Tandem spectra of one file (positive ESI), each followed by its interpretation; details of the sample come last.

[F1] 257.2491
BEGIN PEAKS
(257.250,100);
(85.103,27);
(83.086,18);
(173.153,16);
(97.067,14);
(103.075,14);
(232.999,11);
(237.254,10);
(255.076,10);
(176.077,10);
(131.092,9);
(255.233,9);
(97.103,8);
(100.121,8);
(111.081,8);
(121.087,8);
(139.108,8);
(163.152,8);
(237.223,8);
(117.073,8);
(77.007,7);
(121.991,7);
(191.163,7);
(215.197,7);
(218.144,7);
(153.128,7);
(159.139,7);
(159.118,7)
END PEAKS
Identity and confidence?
Ion formula probably C16H33O2+. Eluted at 448 s.

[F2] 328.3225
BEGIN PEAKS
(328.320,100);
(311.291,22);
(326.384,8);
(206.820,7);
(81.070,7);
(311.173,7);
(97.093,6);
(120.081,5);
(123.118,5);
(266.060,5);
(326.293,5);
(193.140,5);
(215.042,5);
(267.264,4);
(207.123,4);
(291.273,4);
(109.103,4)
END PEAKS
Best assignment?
Composition C20H42NO2+; not identified further. Eluted at 437 s.

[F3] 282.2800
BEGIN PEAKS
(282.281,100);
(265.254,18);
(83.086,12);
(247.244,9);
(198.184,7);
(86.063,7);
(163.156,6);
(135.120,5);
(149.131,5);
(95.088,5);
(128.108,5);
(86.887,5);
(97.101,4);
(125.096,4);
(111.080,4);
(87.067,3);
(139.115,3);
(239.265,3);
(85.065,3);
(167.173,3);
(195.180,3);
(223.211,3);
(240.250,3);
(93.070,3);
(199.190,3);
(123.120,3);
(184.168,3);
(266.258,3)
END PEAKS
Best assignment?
A weak lead: FA 18:1 amide, C18H35NO, [M+H]+. Eluted at 425 s.

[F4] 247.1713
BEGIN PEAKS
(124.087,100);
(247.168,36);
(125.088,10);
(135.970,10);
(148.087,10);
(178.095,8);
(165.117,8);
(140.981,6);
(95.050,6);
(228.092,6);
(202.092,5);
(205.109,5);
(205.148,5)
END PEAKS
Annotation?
Ion formula probably C16H23O2+. A better scan would help confirm this. Confidence 0.78. Eluted at 462 s.
Annotated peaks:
- 247.168 C16H23O2+ precursor
- 95.050 C6H7O+

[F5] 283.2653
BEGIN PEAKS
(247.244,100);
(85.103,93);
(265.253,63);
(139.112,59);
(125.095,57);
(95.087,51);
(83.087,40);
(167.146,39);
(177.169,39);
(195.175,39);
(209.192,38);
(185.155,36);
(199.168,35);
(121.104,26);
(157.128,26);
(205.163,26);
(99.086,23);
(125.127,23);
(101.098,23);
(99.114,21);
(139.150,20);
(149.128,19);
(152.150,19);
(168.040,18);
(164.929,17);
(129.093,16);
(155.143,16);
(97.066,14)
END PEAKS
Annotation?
Ion formula probably C18H35O2+. Eluted at 454 s.

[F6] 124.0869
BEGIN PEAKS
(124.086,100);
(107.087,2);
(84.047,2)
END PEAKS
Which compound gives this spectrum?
Ion formula probably C6H10N3+. A better scan would help confirm this. Eluted at 403 s.

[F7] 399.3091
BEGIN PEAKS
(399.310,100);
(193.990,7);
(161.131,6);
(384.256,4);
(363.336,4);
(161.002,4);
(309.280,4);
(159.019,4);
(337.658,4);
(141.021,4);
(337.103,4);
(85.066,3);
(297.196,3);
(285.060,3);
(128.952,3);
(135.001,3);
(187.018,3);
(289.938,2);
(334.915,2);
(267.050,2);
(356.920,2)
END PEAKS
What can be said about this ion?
Composition C21H44NaO5+; not identified further. This ion alone may not settle the call. Eluted at 393 s.

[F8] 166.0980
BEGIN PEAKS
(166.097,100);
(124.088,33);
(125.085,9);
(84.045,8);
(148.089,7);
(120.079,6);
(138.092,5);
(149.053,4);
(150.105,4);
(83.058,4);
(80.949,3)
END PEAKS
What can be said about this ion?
Ion formula probably C8H12N3O+. A better scan would help confirm this. Eluted at 436 s.

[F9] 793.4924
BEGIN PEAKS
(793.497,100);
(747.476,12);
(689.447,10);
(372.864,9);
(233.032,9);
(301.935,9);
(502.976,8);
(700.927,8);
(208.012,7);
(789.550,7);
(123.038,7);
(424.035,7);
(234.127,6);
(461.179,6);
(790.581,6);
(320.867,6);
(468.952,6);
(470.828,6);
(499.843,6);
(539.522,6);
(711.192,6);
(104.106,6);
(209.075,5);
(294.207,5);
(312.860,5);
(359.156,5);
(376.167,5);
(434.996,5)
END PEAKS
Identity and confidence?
Ion formula probably C42H75NaO10P+. This ion alone may not settle the call. Eluted at 390 s.

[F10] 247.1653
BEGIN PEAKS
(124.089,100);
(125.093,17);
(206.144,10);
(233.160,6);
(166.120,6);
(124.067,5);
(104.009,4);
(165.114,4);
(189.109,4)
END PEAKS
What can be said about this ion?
Ion formula probably C12H19N6+. A better scan would help confirm this. Much of the strong signal is not assigned to this ion. Eluted at 463 s.

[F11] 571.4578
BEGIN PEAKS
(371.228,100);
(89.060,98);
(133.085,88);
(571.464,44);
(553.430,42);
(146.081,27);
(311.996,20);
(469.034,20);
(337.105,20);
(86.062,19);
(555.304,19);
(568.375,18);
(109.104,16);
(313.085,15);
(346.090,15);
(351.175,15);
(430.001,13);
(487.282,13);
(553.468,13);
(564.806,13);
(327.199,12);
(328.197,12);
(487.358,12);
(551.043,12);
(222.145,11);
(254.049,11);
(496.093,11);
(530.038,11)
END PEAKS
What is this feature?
Ion formula probably C33H63O7+. Eluted at 400 s.

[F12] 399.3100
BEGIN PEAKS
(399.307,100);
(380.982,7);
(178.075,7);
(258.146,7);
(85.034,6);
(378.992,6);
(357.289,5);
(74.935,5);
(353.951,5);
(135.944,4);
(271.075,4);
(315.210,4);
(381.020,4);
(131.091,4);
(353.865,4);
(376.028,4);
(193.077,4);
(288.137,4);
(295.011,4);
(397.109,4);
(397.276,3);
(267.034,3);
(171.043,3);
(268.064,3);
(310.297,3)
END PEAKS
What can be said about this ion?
Ion formula probably C21H44NaO5+. This ion alone may not settle the call. Eluted at 391 s.

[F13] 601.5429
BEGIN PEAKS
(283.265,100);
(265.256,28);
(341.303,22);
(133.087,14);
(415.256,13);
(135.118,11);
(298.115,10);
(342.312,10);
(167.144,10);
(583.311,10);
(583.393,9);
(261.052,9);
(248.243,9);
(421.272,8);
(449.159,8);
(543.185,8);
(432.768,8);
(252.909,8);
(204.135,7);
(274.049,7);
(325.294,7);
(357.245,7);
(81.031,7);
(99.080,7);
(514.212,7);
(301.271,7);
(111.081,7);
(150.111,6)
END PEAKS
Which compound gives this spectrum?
Ion formula probably C36H73O6+. Confidence 0.53. Eluted at 380 s.
Annotated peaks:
- 341.303 C21H41O3+
- 301.271 C18H37O3+
- 283.265 C18H35O2+
- 167.144 C11H19O+
- 135.118 C10H15+
- 111.081 C7H11O+
- 99.080 C6H11O+

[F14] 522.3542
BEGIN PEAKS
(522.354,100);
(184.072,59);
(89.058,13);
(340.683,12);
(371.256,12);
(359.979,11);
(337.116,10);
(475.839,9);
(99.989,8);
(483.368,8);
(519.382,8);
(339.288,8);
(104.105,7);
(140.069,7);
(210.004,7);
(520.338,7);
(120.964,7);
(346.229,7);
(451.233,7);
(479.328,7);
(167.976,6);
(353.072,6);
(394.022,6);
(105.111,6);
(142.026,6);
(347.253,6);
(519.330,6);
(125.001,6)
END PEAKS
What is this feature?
Composition C26H53NO7P+; not identified further. Eluted at 381 s.

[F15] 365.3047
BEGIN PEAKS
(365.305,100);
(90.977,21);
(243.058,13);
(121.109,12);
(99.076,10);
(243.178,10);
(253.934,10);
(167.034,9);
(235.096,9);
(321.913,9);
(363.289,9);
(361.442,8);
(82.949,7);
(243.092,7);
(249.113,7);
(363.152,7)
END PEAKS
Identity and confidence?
Ion formula probably C23H41O3+. A better scan would help confirm this. Eluted at 450 s.

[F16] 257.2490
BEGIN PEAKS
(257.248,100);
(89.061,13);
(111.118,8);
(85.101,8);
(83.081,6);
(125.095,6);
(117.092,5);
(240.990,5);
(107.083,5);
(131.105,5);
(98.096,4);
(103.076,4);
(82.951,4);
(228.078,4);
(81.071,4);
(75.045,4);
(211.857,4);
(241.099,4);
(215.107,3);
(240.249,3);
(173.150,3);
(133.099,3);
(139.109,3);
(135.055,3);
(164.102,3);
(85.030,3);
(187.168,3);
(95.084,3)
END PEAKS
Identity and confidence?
Ion formula probably C16H33O2+. Eluted at 446 s.

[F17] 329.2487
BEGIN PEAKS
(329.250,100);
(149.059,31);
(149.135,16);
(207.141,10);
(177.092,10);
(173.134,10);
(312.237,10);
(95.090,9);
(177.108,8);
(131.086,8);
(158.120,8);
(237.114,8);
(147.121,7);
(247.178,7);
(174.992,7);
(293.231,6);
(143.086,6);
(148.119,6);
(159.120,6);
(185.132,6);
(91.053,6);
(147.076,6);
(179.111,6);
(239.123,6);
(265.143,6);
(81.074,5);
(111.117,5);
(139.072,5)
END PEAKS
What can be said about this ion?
Ion formula probably C22H33O2+. Eluted at 419 s.

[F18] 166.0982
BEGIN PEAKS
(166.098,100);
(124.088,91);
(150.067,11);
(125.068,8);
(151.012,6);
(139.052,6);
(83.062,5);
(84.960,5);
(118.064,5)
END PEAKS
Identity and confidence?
C8H12N3O+; most likely C8H11N3O as [M+H]+. No structure assigned. A better scan would help confirm this. Confidence 0.72. Eluted at 430 s.
Ranked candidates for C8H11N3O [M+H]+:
- 0.06 N-(2,5-dimethylpyrimidin-4-yl)acetamide, CC(=O)Nc1nc(C)ncc1C (in silico)
- 0.04 N-(2,6-dimethylpyrimidin-4-yl)acetamide, CC(=O)Nc1cc(C)nc(C)n1 (in silico)
- 0.04 N-(4,6-dimethylpyrimidin-2-yl)acetamide, CC(=O)Nc1nc(C)cc(C)n1
- 0.86 none of these
Annotated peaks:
- 166.098 C8H12N3O+ precursor
- 150.067 C7H8N3O+
- 124.088 C6H10N3+

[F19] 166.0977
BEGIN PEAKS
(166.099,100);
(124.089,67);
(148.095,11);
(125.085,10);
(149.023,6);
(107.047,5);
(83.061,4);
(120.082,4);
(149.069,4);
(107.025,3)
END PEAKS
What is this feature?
Tentative formulas, best first: C8H12N3O+ (score 0.82, explains 64%). If right, neutral C8H11N3O, [M+H]+. If C8H12N3O+: fragments: 107.025 C5H3N2O+, 83.061 C4H7N2+. Eluted at 467 s.

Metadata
Organism: Homo sapiens
Instrument: impact
Sample: material: feces; clinical group: healthy; extract: ethanol-water (9:1); time: day 0; method: C18 reverse phase, ESI positive, Maxis Impact HD
Dataset: Malawi Legume Study
Keywords: Stool, metabolomics
Repository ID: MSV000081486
